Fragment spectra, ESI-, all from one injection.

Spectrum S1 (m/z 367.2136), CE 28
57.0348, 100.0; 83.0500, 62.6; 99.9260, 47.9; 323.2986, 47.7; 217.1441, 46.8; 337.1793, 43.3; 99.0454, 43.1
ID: Tentative composition C20H31O6-. RT 2.9 min.
Peaks: 217.1441 C11H21O4- (loss of C9H10O2); 99.0454 C5H7O2-; 83.0500 C5H7O-; 57.0348 C3H5O-

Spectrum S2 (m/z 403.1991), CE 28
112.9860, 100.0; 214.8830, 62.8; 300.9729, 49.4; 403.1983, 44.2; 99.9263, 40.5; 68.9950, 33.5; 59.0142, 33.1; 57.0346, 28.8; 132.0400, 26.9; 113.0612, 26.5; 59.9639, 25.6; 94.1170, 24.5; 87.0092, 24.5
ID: By mass alone: 113.0612 C6H9O2-, 87.0092 C3H3O3-, 59.0142 C2H3O2-, 57.0346 C3H5O-. No confident formula. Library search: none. The spectrum may be mixed. RT 2.9 min.

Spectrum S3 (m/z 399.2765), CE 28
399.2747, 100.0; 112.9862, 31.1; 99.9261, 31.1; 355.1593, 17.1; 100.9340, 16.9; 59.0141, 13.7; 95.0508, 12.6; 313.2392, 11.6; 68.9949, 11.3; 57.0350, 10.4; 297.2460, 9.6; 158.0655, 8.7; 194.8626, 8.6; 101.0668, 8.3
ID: Tentative composition C22H39O6-. Another ion of the same compound would help confirm this. The spectrum may be mixed. RT 3.0 min.

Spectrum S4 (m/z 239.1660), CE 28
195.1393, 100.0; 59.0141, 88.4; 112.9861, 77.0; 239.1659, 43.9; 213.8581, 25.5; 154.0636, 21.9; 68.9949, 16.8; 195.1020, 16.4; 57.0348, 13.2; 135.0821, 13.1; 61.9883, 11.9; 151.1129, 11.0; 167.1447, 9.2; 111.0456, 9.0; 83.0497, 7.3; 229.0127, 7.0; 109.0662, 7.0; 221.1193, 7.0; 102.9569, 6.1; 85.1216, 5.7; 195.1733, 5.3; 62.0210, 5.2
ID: Tentative composition C14H23O3-. The spectrum may be mixed. RT 3.0 min.
Peaks: 239.1659 C14H23O3- (precursor); 195.1393 C12H19O2- (loss of C2H4O); 195.1020 C11H15O3- (loss of C3H8); 167.1447 C11H19O- (loss of C3H4O2); 154.0636 C8H10O3-•; 151.1129 C10H15O- (loss of C4H8O2); 135.0821 C9H11O- (loss of C5H12O2); 111.0456 C6H7O2- (loss of C8H16O); 109.0662 C7H9O- (loss of C7H14O2); 83.0497 C5H7O- (loss of C9H16O2); 59.0141 C2H3O2- (loss of C12H20O); 57.0348 C3H5O- (loss of C11H18O2)

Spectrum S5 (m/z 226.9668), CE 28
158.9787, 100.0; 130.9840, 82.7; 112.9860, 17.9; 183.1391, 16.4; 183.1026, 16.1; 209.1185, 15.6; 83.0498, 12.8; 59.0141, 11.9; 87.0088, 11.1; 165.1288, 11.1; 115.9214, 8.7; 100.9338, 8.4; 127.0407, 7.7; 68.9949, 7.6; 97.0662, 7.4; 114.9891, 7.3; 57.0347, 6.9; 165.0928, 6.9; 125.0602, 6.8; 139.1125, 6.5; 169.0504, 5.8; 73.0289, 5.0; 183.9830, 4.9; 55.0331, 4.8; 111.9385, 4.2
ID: No confident formula. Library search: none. The spectrum may be mixed. RT 3.0 min.

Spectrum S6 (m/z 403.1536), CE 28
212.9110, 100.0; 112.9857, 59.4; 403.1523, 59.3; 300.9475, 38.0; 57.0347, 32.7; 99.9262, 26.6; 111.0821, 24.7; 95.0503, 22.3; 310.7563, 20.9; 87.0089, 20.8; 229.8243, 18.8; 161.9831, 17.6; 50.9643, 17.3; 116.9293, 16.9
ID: By mass alone: 111.0821 C7H11O-, 95.0503 C6H7O-, 87.0089 C3H3O3-, 57.0347 C3H5O-. No confident formula. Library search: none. RT 3.1 min.

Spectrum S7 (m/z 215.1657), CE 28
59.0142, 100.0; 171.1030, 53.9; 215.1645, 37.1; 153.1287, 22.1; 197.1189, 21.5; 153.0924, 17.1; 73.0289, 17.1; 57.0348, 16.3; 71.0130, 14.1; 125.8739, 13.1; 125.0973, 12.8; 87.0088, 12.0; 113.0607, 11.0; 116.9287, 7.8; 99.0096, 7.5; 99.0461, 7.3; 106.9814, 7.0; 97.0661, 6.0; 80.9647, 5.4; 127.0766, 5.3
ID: Tentative composition C12H23O3-. The spectrum may be mixed. RT 3.1 min.
Peaks: 215.1645 C12H23O3- (precursor); 171.1030 C9H15O3- (loss of C3H8); 153.1287 C10H17O- (loss of C2H6O2); 153.0924 C9H13O2- (loss of C3H10O); 127.0766 C7H11O2- (loss of C5H12O); 125.0973 C8H13O- (loss of C4H10O2); 113.0607 C6H9O2- (loss of C6H14O); 99.0461 C5H7O2- (loss of C7H16O); 97.0661 C6H9O- (loss of C6H14O2); 87.0088 C3H3O3- (loss of C9H20); 73.0289 C3H5O2- (loss of C9H18O); 71.0130 C3H3O2- (loss of C9H20O); 59.0142 C2H3O2- (loss of C10H20O); 57.0348 C3H5O- (loss of C9H18O2)

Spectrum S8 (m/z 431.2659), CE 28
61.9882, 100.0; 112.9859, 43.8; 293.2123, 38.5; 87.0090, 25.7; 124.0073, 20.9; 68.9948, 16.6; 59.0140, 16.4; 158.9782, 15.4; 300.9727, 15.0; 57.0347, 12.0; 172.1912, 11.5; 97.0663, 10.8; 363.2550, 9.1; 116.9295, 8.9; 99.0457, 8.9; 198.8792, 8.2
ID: By mass alone: 99.0457 C5H7O2-, 97.0663 C6H9O-, 87.0090 C3H3O3-, 59.0140 C2H3O2-, 57.0347 C3H5O-. No confident formula. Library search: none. RT 3.1 min.

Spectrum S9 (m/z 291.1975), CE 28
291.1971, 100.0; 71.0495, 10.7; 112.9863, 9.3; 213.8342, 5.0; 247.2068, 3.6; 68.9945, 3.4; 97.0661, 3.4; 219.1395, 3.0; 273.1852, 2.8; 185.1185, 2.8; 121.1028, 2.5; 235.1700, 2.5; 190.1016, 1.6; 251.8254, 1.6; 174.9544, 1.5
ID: A weak lead: FA 18:4;O, C18H28O3, [M-H]-. RT 3.2 min.
Peaks: 291.1971 C18H27O3- (precursor); 273.1852 C18H25O2- (loss of H2O); 247.2068 C17H27O- (loss of CO2); 235.1700 C15H23O2- (loss of C3H4O); 219.1395 C14H19O2- (loss of C4H8O); 185.1185 C10H17O3- (loss of C8H10); 121.1028 C9H13- (loss of C9H14O3); 97.0661 C6H9O- (loss of C12H18O2); 71.0495 C4H7O-

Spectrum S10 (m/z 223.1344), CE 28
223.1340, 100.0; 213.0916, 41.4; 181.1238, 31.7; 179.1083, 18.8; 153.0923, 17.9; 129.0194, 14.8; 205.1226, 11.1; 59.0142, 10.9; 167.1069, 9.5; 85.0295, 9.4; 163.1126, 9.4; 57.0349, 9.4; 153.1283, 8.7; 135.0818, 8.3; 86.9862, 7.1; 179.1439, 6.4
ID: The ion is C13H19O3-. RT 3.3 min.
Peaks: 223.1340 C13H19O3- (precursor); 181.1238 C11H17O2- (loss of C2H2O); 179.1439 C12H19O- (loss of CO2); 179.1083 C11H15O2- (loss of C2H4O); 163.1126 C11H15O- (loss of C2H4O2); 153.1283 C10H17O- (loss of C3H2O2); 153.0923 C9H13O2- (loss of C4H6O); 135.0818 C9H11O- (loss of C4H8O2); 85.0295 C4H5O2- (loss of C9H14O); 59.0142 C2H3O2- (loss of C11H16O); 57.0349 C3H5O- (loss of C10H14O2)

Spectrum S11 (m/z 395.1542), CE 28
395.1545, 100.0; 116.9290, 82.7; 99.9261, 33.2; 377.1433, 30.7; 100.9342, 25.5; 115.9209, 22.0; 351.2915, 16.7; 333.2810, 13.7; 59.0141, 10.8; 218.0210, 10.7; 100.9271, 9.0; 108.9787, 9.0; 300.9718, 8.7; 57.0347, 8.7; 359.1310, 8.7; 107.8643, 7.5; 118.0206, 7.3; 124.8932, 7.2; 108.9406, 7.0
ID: Precursor loses H2O to 377.1433. By mass alone: 59.0141 C2H3O2-, 57.0347 C3H5O-. No confident formula. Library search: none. RT 3.3 min.

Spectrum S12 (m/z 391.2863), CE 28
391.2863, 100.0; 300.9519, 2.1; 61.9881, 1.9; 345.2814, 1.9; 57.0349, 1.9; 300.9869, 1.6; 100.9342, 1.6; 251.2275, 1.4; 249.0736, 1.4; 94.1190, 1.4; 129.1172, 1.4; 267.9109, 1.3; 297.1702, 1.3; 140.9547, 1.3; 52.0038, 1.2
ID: The ion is C24H39O4-. The spectrum may be mixed. RT 3.3 min.

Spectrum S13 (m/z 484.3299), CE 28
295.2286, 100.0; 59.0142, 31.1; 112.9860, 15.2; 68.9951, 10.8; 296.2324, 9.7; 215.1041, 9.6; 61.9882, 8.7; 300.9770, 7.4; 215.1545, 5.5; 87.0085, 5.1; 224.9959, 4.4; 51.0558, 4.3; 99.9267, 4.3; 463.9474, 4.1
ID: Tentative composition C26H46NO7-. RT 3.4 min.
Peaks: 295.2286 C18H31O3- (loss of C8H15NO4); 87.0085 C3H3O3-; 59.0142 C2H3O2-

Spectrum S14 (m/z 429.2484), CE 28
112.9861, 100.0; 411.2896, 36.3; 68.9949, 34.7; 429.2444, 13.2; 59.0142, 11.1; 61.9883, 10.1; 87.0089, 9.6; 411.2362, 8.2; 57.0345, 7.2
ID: Tentative composition C20H36F3O6-. Another ion of the same compound would help confirm this. The spectrum may be mixed. RT 3.5 min.
Peaks: 429.2444 C20H36F3O6- (precursor); 411.2362 C20H34F3O5- (loss of H2O); 112.9861 C2F3O2-; 87.0089 C3H3O3-; 59.0142 C2H3O2-; 57.0345 C3H5O-

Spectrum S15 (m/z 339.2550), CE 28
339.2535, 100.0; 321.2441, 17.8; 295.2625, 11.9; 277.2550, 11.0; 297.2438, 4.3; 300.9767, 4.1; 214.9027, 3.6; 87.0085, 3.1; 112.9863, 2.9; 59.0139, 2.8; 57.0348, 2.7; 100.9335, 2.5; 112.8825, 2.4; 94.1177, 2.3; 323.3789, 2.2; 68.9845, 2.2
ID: Ion C20H35O4-, likely [M-H]- of C20H36O4; structure open. This scan alone may not settle the call. RT 3.7 min.
Peaks: 339.2535 C20H35O4- (precursor); 321.2441 C20H33O3- (loss of H2O); 297.2438 C18H33O3- (loss of C2H2O); 277.2550 C19H33O- (loss of CH2O3); 87.0085 C3H3O3-; 59.0139 C2H3O2-; 57.0348 C3H5O-

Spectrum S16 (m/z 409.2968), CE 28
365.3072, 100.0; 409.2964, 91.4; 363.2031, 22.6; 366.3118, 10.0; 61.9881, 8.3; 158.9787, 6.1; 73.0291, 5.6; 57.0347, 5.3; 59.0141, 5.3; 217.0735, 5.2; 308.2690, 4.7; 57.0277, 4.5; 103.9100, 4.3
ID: Ion C24H41O5-, likely [M-H]- of C24H42O5; structure open. The spectrum may be mixed. RT 3.7 min.
Chance of each structure for C24H42O5 [M-H]-: 0.04 CCCCCCCCCCCCCCCCCC(O)=C1C(=O)OC(C)(C)OC1=O; 0.04 CCCCC(CC)CC1(C(=O)O)CC2OC2CC1(CC(CC)CCCC)C(=O)O; 0.04 CCCCC(CC)CC1(C(=O)O)CCC2OC2C1(CC(CC)CCCC)C(=O)O; 0.88 other
Peaks: 409.2964 C24H41O5- (precursor); 365.3072 C23H41O3- (loss of CO2); 73.0291 C3H5O2-; 59.0141 C2H3O2-; 57.0347 C3H5O-

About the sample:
Organism or sample type: Mus musculus
Acquired on: Thermo Q Exactive HF hybrid Orbitrap
Medium: standard chow diet
Material: liver
Project: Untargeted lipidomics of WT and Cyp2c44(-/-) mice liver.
